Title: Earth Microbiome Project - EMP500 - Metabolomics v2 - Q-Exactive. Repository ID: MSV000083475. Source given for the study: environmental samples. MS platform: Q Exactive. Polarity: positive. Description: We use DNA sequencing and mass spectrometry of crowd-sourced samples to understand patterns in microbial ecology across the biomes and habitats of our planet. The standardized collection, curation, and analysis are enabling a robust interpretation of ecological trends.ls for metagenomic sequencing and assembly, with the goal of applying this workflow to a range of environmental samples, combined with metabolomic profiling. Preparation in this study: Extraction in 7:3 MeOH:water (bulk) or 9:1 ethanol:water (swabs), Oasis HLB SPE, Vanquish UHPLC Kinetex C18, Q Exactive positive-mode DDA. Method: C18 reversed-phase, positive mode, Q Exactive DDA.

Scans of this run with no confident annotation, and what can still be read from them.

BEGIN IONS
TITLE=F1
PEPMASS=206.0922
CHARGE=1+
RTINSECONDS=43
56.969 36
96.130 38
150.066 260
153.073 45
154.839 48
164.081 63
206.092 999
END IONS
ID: Ion C10H12N3O2+, likely [M+H]+ of C10H11N3O2; structure open. (p = 0.79).
Peak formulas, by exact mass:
  206.092 precursor
  164.081 C8H10N3O+ (loss of C2H2O)
  150.066 C7H8N3O+ (loss of C3H4O)

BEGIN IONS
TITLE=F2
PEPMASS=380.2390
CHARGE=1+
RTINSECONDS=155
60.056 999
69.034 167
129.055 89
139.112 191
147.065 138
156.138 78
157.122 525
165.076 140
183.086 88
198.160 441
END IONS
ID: Small ions: 165.076 C6H13O5+, 157.122 C9H17O2+, 156.138 C9H18NO+, 147.065 C6H11O4+, 139.112 C9H15O+, 129.055 C6H9O3+, 69.034 C4H5O+. Formula candidates: C16H34N3O7+ (100% of fragment height). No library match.

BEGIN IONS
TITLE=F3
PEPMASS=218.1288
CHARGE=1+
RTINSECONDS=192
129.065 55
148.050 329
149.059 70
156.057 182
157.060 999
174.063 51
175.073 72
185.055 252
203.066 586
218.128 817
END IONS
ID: The ion is C12H16N3O+. Another ion of the same compound would help confirm this.

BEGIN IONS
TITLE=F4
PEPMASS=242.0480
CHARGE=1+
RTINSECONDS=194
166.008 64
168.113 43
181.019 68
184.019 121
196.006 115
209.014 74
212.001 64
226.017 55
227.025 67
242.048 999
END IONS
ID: Ion C10H12NO4S+, likely [M+H]+ of C10H11NO4S; structure open. (p = 0.75).
Peak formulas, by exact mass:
  242.048 precursor
  227.025 C9H9NO4S+•
  226.017 C9H8NO4S+ (loss of CH4)
  212.001 C8H6NO4S+ (loss of C2H6)
  209.014 C9H7NO3S+•
  196.006 C8H6NO3S+ (loss of C2H6O)
  184.019 C8H8O3S+•
  181.019 C8H7NO2S+•
  166.008 C8H6O2S+•

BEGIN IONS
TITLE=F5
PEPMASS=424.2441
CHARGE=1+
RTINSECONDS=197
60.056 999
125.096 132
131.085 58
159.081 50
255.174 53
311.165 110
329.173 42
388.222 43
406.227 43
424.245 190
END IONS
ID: Formula candidates: C21H34N3O6+ (83% of fragment height). The first would be C21H33N3O6 as [M+H]+. Assuming C21H34N3O6+: fragments: 388.222 C21H30N3O4+, 311.165 C20H23O3+, 255.174 C18H23O+, 159.081 C11H11O+, 131.085 C10H11+, 125.096 C8H13O+. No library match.

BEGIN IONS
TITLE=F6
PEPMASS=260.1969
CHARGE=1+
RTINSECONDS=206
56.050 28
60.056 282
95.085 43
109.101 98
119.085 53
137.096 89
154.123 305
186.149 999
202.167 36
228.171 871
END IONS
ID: Ion C12H26N3O3+, likely [M+H]+ of C12H25N3O3; structure open. Class: Carboxylic acids and derivatives. This scan alone may not settle the call. (p = 0.86).
Peak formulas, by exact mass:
  228.171 C11H22N3O2+ (loss of CH4O)
  186.149 C10H20NO2+ (loss of C2H6N2O)
  154.123 C9H16NO+
  137.096 C9H13O+
  119.085 C9H11+
  109.101 C8H13+
  95.085 C7H11+
Candidates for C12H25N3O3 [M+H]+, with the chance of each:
  leucyllysine, CC(C)CC(N)C(=O)NC(CCCCN)C(=O)O 0.10
  isoleucyl-lysine, CCC(C)C(N)C(=O)NC(CCCCN)C(=O)O 0.03
  something else 0.87

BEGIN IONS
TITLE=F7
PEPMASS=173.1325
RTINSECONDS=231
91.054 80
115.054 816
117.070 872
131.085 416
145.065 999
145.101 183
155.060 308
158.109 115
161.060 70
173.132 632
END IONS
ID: The ion is C13H17+. (p = 0.99).
Peak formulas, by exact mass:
  173.132 precursor
  158.109 C12H14+•
  145.101 C11H13+ (loss of C2H4)
  131.085 C10H11+ (loss of C3H6)
  117.070 C9H9+ (loss of C4H8)
  115.054 C9H7+ (loss of C4H10)
  91.054 C7H7+ (loss of C6H10)

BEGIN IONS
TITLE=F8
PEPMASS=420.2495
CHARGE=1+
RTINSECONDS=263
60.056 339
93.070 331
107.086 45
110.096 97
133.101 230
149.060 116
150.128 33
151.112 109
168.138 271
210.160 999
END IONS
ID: Formula candidates: C22H34N3O5+ (93% of fragment height). The first would be C22H33N3O5 as [M+H]+. Assuming C22H34N3O5+: assigned ions: 210.160 C11H20N3O+, 168.138 C10H18NO+, 151.112 C10H15O+, 149.060 C9H9O2+, 133.101 C10H13+, 110.096 C7H12N+, 107.086 C8H11+, 93.070 C7H9+. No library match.

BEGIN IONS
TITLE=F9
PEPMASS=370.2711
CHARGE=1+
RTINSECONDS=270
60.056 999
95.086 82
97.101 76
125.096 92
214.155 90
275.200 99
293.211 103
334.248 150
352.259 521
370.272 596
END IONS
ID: Ion formula probably C19H36N3O4+. (p = 0.71).
Peak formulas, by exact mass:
  370.272 precursor
  352.259 C19H34N3O3+ (loss of H2O)
  334.248 C19H32N3O2+ (loss of 2 H2O)
  293.211 C18H29O3+ (loss of CH7N3O)
  275.200 C18H27O2+ (loss of CH9N3O2)
  214.155 C10H20N3O2+
  125.096 C8H13O+
  97.101 C7H13+
  95.086 C7H11+

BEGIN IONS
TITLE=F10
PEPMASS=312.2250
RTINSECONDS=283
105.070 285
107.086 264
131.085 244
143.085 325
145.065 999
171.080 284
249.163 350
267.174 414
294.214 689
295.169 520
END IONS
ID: Ion formula probably C18H31O4+. What was isolated is the M+1 isotope of that ion. (p = 0.84)

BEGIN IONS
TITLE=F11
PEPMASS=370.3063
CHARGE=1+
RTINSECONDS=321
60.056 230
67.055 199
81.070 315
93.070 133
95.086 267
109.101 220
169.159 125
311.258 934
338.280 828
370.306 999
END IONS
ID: Ion C20H40N3O3+, likely [M+H]+ of C20H39N3O3; structure open. (p = 0.85).
Peak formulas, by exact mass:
  370.306 precursor
  338.280 C19H36N3O2+ (loss of CH4O)
  311.258 C19H35O3+ (loss of CH5N3)
  169.159 C11H21O+
  109.101 C8H13+
  95.086 C7H11+
  93.070 C7H9+
  81.070 C6H9+
  67.055 C5H7+

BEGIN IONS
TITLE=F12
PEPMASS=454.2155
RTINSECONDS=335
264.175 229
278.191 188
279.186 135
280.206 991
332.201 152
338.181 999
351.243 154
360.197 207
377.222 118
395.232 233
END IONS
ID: Formula candidates: C25H32N3O3S+ (96% of fragment height). The first would be C25H31N3O3S as [M+H]+. Assuming C25H32N3O3S+: assigned ions: 395.232 C24H31N2O3+, 377.222 C24H29N2O2+, 360.197 C24H26NO2+, 351.243 C23H31N2O+, 279.186 C19H23N2+, 278.191 C20H24N+. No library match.

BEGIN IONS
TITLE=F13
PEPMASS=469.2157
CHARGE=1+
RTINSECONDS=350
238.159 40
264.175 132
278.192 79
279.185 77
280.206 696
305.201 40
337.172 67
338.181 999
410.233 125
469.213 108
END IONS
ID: Formula candidates: C26H33N2O4S+ (97% of fragment height). The first would be C26H32N2O4S as [M+H]+. Assuming C26H33N2O4S+: fragments: 410.233 C25H32NO4+, 337.172 C21H25N2S+, 305.201 C21H25N2+, 280.206 C20H26N+, 279.185 C19H23N2+, 264.175 C19H22N+. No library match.

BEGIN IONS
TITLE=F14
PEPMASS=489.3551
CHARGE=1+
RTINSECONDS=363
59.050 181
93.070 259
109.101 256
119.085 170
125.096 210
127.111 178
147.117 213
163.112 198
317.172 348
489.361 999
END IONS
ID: Small ions: 163.112 C11H15O+, 147.117 C11H15+, 127.111 C8H15O+, 125.096 C8H13O+, 119.085 C9H11+, 109.101 C8H13+, 93.070 C7H9+, 59.050 C3H7O+. Formula candidates: C28H50NaO5+ (91% of fragment height). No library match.

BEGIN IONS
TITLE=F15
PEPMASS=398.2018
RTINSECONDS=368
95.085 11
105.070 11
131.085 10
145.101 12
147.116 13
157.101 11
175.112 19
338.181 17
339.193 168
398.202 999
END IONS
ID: Losses from the precursor: C2H4O2 to 338.181. Small ions: 157.101 C12H13+, 147.116 C11H15+, 145.101 C11H13+, 131.085 C10H11+, 105.070 C8H9+, 95.085 C7H11+. No formula scored well. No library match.

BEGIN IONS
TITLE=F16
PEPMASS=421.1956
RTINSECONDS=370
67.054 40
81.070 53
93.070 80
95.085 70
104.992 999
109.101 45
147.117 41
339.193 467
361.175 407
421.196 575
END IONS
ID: Losses from the precursor: C2H4O2 to 361.175. Small ions: 95.085 C7H11+, 93.070 C7H9+, 81.070 C6H9+. No formula scored well. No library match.

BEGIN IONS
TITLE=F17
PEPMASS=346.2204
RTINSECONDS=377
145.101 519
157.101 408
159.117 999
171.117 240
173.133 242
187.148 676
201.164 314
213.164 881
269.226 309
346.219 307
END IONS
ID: Ion formula probably C21H32NOS+. (p = 0.58).
Peak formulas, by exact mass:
  346.219 precursor
  269.226 C20H29+ (loss of CH3NOS)
  213.164 C16H21+
  201.164 C15H21+
  187.148 C14H19+
  173.133 C13H17+
  171.117 C13H15+
  159.117 C12H15+
  157.101 C12H13+
  145.101 C11H13+

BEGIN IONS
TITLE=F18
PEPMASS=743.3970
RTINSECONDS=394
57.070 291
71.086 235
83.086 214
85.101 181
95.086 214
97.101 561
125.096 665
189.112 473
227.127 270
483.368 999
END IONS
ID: Tentatively the lipid PI 25:1;O2 (C34H63O15P, [M+H]+). (p = 0.64).
Peak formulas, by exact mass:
  483.368 C28H51O6+
  227.127 C12H19O4+
  189.112 C9H17O4+
  125.096 C8H13O+
  97.101 C7H13+
  95.086 C7H11+
  85.101 C6H13+
  83.086 C6H11+
  71.086 C5H11+
  57.070 C4H9+

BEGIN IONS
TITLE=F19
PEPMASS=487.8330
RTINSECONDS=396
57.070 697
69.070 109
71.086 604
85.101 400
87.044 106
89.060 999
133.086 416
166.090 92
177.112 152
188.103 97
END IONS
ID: Small ions: 133.086 C6H13O3+, 89.060 C4H9O2+, 87.044 C4H7O2+, 85.101 C6H13+, 71.086 C5H11+, 69.070 C5H9+, 57.070 C4H9+. No formula scored well. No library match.

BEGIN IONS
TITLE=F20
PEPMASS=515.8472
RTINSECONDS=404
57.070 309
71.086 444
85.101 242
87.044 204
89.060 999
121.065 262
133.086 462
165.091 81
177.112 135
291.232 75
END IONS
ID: Small ions: 133.086 C6H13O3+, 121.065 C8H9O+, 89.060 C4H9O2+, 87.044 C4H7O2+, 85.101 C6H13+, 71.086 C5H11+, 57.070 C4H9+. No formula scored well. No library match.

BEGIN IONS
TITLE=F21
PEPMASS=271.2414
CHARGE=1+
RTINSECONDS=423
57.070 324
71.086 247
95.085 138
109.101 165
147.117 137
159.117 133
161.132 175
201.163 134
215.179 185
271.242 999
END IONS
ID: Ion formula probably C20H31+. Another ion of the same compound would help confirm this. (p = 0.88).
Peak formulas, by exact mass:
  271.242 precursor
  215.179 C16H23+ (loss of C4H8)
  201.163 C15H21+ (loss of C5H10)
  161.132 C12H17+
  159.117 C12H15+
  147.117 C11H15+
  109.101 C8H13+
  95.085 C7H11+
  71.086 C5H11+
  57.070 C4H9+

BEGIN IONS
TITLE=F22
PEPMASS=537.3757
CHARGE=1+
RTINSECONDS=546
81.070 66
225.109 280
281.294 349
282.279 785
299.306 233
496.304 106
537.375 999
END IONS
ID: Ion formula probably C29H54NaO7+. Much of the strong signal is not assigned to this ion.

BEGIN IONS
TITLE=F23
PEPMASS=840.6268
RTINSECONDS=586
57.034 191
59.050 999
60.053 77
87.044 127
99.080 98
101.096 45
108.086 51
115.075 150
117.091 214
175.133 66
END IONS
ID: Small ions: 117.091 C6H13O2+, 115.075 C6H11O2+, 99.080 C6H11O+, 87.044 C4H7O2+, 59.050 C3H7O+. No formula scored well. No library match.
